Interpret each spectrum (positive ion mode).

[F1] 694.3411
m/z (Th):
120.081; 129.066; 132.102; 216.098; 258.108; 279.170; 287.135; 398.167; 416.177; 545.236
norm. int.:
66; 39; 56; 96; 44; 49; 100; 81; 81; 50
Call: Small ions: 132.102 C6H14NO2+, 129.066 C5H9N2O2+, 120.081 C8H10N+. RT = 3.1 min

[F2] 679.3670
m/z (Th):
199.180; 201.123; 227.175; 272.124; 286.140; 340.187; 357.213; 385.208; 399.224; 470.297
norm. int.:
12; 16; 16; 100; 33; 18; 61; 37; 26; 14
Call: Tentative composition C32H51N6O10+. RT = 3.1 min.
Peaks: 340.187 C16H26N3O5+; 286.140 C12H20N3O5+; 272.124 C11H18N3O5+; 227.175 C12H23N2O2+; 199.180 C11H23N2O+

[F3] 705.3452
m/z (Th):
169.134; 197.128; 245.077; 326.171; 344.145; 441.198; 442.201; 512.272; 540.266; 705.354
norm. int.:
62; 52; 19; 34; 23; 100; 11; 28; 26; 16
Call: Tentative composition C31H50N6NaO11+. This ion alone may not settle the call. RT = 3.1 min.
Peaks: 197.128 C10H17N2O2+; 169.134 C9H17N2O+

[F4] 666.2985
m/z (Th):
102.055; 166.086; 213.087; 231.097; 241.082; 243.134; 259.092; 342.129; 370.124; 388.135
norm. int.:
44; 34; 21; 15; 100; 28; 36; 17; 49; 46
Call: Likely formula C30H43N5O12 ([M+H]+, ion C30H44N5O12+). RT = 3.1 min.
Peaks: 388.135 C15H22N3O9+; 370.124 C15H20N3O8+; 259.092 C10H15N2O6+; 243.134 C11H19N2O4+; 241.082 C10H13N2O5+; 231.097 C9H15N2O5+; 213.087 C9H13N2O4+; 166.086 C9H12NO2+; 102.055 C4H8NO2+
Ranked candidates for C30H43N5O12 [M+H]+: 0.12 CCC(C)C(NC(=O)C(CCC(=O)O)NC(=O)C(CCC(=O)O)NC(=O)C(CCC(=O)O)NC(=O)C(N)Cc1ccccc1)C(=O)O; 0.08 CCC(C)C(NC(=O)C(CCC(=O)O)NC(=O)C(CCC(=O)O)NC(=O)CCC(N)C(=O)O)C(=O)NC(Cc1ccccc1)C(=O)O (in silico); 0.80 not listed

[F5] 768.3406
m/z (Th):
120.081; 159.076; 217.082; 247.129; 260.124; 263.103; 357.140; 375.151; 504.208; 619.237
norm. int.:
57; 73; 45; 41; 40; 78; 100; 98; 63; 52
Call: Small ions: 159.076 C6H11N2O3+, 120.081 C8H10N+. RT = 3.1 min

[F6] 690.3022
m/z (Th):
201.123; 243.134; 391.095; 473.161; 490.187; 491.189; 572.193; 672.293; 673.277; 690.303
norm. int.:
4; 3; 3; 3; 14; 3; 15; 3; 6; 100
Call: Formula candidates: C38H48N3O5S2+ 0.87. If right, neutral C38H47N3O5S2, [M+H]+. Under C38H48N3O5S2+: assigned ions: 673.277 C38H45N2O5S2+, 672.293 C38H46N3O4S2+, 572.193 C33H34NO4S2+, 490.187 C29H32NO2S2+, 473.161 C29H29O2S2+, 391.095 C22H19N2OS2+, 243.134 C11H19N2O4+. Precursor loses NH3 to 673.277, H2O to 672.293. RT = 3.1 min

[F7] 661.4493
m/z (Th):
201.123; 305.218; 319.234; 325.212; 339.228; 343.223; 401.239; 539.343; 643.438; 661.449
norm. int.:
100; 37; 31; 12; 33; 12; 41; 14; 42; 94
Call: Precursor loses H2O to 643.438. RT = 3.2 min

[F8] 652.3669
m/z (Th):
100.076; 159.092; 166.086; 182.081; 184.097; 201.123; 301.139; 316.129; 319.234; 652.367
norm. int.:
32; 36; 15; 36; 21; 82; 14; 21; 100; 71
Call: Small ions: 159.092 C10H11N2+, 100.076 C5H10NO+. RT = 3.2 min

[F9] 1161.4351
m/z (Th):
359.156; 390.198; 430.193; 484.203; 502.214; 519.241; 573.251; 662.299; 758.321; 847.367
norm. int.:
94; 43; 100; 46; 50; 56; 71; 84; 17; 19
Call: Not annotated. RT = 3.2 min

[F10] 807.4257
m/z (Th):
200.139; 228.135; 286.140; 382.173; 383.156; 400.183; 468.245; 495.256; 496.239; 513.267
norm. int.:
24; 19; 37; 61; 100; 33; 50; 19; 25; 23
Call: Unknown. RT = 3.2 min

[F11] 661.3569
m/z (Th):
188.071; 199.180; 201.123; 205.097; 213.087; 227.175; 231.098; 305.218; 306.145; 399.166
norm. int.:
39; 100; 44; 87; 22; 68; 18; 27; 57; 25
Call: Tentative composition C32H49N6O9+. RT = 3.2 min.
Peaks: 306.145 C15H20N3O4+; 305.218 C13H29N4O4+; 231.098 C9H15N2O5+; 227.175 C12H23N2O2+; 213.087 C9H13N2O4+; 205.097 C11H13N2O2+; 199.180 C11H23N2O+; 188.071 C11H10NO2+

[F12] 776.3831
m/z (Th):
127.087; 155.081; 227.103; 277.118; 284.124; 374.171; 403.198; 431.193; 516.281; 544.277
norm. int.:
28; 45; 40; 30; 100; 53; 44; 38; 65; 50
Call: Tentative composition C36H54N7O12+. RT = 3.2 min.
Peaks: 227.103 C10H15N2O4+; 155.081 C7H11N2O2+; 127.087 C6H11N2O+
Ranked candidates for C36H53N7O12 [M+H]+: 0.19 CC(C)CC(NC(=O)C(Cc1ccccc1)NC(=O)C(CCC(=O)O)NC(=O)C1CCCN1C(=O)CN)C(=O)NC(CC(=O)O)C(=O)NC(C(=O)O)C(C)C; 0.81 not listed

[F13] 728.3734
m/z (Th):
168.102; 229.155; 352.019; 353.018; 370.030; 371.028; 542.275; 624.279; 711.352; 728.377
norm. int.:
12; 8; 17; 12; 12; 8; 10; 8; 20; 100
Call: No annotation. RT = 3.3 min

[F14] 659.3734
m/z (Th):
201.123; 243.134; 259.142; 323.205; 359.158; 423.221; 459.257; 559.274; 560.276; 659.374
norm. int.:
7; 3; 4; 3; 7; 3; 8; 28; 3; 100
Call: [M+Na]+ of C31H52N6O8, probably legonoxamine A, NCCCCCN(O)C(=O)CCC(=O)NCCCCCN(O)C(=O)CCC(=O)NCCCCCN(O)C(=O)Cc1ccccc1. Class: Benzene and substituted derivatives. RT = 3.3 min.
Peaks: 659.374 C31H52N6NaO8+ precursor; 559.274 C26H40N4NaO8+ (C5H12N2 lost); 259.142 C13H20N2NaO2+
Ranked candidates for C31H52N6O8 [M+Na]+: 0.75 legonoxamine A, NCCCCCN(O)C(=O)CCC(=O)NCCCCCN(O)C(=O)CCC(=O)NCCCCCN(O)C(=O)Cc1ccccc1; 0.25 not listed

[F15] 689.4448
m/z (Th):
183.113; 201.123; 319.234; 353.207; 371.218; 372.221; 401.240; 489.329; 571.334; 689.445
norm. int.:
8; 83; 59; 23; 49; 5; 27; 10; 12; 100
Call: Likely formula C32H60N6O10 ([M+H]+, ion C32H61N6O10+). Class: Fatty Acyls. RT = 3.3 min.
Peaks: 689.445 C32H61N6O10+ precursor; 571.334 C27H47N4O9+ (C5H14N2O lost); 489.329 C23H45N4O7+; 319.234 C14H31N4O4+; 183.113 C9H15N2O2+
Ranked candidates for C32H60N6O10 [M+H]+: 0.10 CC(CCCCC(=O)N(O)CCCCCNC(=O)CCC(=O)N(O)CCCCCNC(=O)CCC(=O)N(O)CCCCCN)CC(=O)O (in silico); 0.10 CCC(CCCCC(=O)N(O)CCCCCNC(=O)CCC(=O)N(O)CCCCCNC(=O)CCC(=O)N(O)CCCCCN)C(=O)O (in silico); 0.80 not listed

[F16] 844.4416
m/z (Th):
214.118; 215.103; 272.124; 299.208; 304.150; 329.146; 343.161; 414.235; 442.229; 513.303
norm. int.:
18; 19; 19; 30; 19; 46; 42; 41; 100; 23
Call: No annotation. RT = 3.4 min

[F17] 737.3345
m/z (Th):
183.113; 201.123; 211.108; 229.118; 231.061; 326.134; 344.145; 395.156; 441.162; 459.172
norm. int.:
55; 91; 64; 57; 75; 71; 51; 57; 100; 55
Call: Tentative composition C33H49N6O13+. RT = 3.4 min.
Peaks: 459.172 C18H27N4O10+; 344.145 C14H22N3O7+; 326.134 C14H20N3O6+; 231.061 C8H11N2O6+; 229.118 C10H17N2O4+; 211.108 C10H15N2O3+; 183.113 C9H15N2O2+

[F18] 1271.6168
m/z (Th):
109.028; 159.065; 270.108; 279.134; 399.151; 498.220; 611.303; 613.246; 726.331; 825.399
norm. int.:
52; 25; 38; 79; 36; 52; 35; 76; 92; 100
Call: Small ions: 159.065 C7H11O4+, 109.028 C6H5O2+. RT = 3.4 min

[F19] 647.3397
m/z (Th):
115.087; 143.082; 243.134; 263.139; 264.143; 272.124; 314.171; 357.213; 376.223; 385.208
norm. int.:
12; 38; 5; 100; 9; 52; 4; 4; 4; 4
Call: Likely formula C31H46N6O9 ([M+H]+, ion C31H47N6O9+). RT = 3.5 min.
Peaks: 385.208 C17H29N4O6+; 272.124 C11H18N3O5+; 263.139 C14H19N2O3+; 243.134 C11H19N2O4+; 143.082 C6H11N2O2+; 115.087 C5H11N2O+
Ranked candidates for C31H46N6O9 [M+H]+: 0.08 CCC(C)C1NC(=O)C(CCC(N)=O)N(C)C(=O)C(CCC(=O)O)NC(=O)C(C(C)C)NC(=O)C(Cc2ccc(O)cc2)NC1=O (in silico); 0.05 CC(C)CC1NC(=O)C(CCC(=O)O)NC(=O)C(CCC(N)=O)N(C)C(=O)C(Cc2ccc(O)cc2)NC(=O)C(C(C)C)NC1=O (in silico); 0.03 CCC(C)C1NC(=O)C(C)NC(=O)C(CCC(=O)O)NC(=O)C(C)NC(=O)C(CCCN)NC(=O)C(Cc2ccccc2)OC1=O (in silico); 0.84 not listed

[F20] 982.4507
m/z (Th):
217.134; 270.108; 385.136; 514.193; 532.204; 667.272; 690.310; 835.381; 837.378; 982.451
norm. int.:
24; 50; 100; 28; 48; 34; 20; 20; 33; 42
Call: Unassigned. RT = 3.5 min

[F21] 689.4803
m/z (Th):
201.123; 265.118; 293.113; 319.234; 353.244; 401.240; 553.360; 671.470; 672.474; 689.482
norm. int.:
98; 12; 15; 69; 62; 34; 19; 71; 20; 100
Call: Precursor loses H2O to 671.470. RT = 3.5 min

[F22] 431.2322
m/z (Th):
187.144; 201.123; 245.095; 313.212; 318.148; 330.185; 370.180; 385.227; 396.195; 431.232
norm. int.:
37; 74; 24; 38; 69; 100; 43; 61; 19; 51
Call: Formula candidates: C19H35N4O5S+ 0.42. Precursor loses H2O + NH3 to 396.195, CH2O2 to 385.227. RT = 3.6 min

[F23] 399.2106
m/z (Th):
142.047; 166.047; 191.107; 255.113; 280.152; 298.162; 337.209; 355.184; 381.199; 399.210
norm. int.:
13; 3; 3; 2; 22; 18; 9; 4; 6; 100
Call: Tentative composition C17H32N2NaO7+. Class: Carboxylic acids and derivatives. RT = 3.6 min.
Peaks: 399.210 C17H32N2NaO7+ precursor; 381.199 C17H30N2NaO6+ (H2O lost); 355.184 C15H28N2NaO6+ (C2H4O lost); 337.209 C16H30N2NaO4+ (CH2O3 lost); 298.162 C13H25NNaO5+ (C4H7NO2 lost); 280.152 C13H23NNaO4+ (C4H9NO3 lost); 191.107 C12H15O2+; 166.047 C6H9NNaO3+; 142.047 C4H9NNaO3+

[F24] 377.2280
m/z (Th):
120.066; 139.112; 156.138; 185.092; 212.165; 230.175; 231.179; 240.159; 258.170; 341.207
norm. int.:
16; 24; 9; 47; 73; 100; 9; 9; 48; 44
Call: Likely formula C17H32N2O7 ([M+H]+, ion C17H33N2O7+). Class: Carboxylic acids and derivatives. RT = 3.6 min.
Peaks: 341.207 C17H29N2O5+ (2 H2O lost); 258.170 C13H24NO4+ (C4H9NO3 lost); 240.159 C13H22NO3+ (C4H11NO4 lost); 230.175 C12H24NO3+ (C5H9NO4 lost); 212.165 C12H22NO2+ (C5H11NO5 lost); 185.092 C8H13N2O3+ (C9H20O4 lost); 156.138 C9H18NO+; 139.112 C9H15O+; 120.066 C4H10NO3+

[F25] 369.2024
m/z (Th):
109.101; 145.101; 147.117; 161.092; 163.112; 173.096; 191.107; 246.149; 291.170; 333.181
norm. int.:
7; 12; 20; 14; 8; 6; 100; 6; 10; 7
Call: Tentative composition C18H29N2O6+. RT = 3.6 min.
Peaks: 333.181 C18H25N2O4+ (2 H2O lost); 291.170 C16H23N2O3+ (C2H6O3 lost); 246.149 C15H20NO2+ (C3H9NO4 lost); 191.107 C12H15O2+ (C6H14N2O4 lost); 173.096 C12H13O+ (C6H16N2O5 lost); 163.112 C11H15O+; 161.092 C6H13N2O3+; 147.117 C11H15+; 145.101 C11H13+; 109.101 C8H13+

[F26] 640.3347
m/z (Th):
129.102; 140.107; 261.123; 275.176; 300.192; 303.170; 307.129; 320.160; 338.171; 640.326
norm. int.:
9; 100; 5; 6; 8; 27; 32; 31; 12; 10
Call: Small ions: 140.107 C8H14NO+, 129.102 C6H13N2O+. RT = 3.7 min

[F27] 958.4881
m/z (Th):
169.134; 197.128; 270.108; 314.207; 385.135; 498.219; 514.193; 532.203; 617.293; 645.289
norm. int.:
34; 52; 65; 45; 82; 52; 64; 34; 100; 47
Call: Small ions: 169.134 C9H17N2O+. RT = 3.7 min

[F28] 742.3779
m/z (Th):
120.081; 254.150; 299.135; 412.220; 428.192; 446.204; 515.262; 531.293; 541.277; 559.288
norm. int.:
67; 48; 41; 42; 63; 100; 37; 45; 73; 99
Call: Small ions: 120.081 C8H10N+. RT = 3.7 min

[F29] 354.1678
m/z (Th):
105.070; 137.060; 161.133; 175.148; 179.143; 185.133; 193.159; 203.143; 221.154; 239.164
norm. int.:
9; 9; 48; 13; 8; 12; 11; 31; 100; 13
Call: Formula candidates: C14H29NO7P+ 0.33. Small ions: 161.133 C12H17+, 105.070 C8H9+. RT = 3.7 min

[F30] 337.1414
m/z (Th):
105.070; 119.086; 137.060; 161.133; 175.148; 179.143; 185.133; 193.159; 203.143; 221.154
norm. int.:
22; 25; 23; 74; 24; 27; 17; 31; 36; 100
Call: Small ions: 161.133 C12H17+, 119.086 C9H11+, 105.070 C8H9+. RT = 3.7 min

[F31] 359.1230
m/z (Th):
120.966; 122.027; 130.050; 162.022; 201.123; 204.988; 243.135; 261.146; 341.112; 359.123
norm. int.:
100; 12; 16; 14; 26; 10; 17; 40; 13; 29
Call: Tentative composition C14H25NaO7P+. RT = 3.7 min

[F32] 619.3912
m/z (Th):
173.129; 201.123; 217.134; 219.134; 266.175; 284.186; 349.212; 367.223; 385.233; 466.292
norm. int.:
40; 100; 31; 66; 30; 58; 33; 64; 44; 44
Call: Small ions: 173.129 C8H17N2O2+. RT = 3.8 min

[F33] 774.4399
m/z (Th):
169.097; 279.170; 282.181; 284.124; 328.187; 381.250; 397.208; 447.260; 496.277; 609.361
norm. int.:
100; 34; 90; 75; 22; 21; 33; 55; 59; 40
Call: Small ions: 169.097 C8H13N2O2+. RT = 3.8 min

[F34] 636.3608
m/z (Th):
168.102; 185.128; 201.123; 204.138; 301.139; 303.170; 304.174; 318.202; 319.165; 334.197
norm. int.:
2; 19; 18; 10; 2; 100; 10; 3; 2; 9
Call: Tentative composition C31H50N5O9+. A better scan would help confirm this. RT = 3.8 min.
Peaks: 334.197 C14H28N3O6+; 303.170 C17H23N2O3+; 204.138 C13H18NO+; 185.128 C9H17N2O2+

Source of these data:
Organism or sample type: Streptomyces sp.
Instrument: Q Exactive
Run details: medium: ISP-2 agar; material: culture extract; time: 14 days; method: C18 reversed phase, positive mode DDA, Q Exactive; extract: methanol
Title: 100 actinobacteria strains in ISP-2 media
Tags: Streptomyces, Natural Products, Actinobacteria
